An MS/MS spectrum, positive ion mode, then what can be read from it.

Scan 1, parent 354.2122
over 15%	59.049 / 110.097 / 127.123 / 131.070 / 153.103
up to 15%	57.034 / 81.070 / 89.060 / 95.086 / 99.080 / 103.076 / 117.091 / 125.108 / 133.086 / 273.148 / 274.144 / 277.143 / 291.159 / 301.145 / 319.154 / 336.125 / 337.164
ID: Tentative composition C15H32NO8+. This spectrum alone may not be enough to confirm it. Much of the strong signal is not assigned to this ion. Observed at 907 s.

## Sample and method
Acquired on: Q Exactive HF
Study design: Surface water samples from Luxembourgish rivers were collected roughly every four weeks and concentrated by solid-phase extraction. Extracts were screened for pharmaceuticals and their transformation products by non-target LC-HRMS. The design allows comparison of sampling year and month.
Material: river surface water
Method: LC-HRMS Q Exactive HF, positive mode
Setting: river, Luxembourg monitoring
Extract: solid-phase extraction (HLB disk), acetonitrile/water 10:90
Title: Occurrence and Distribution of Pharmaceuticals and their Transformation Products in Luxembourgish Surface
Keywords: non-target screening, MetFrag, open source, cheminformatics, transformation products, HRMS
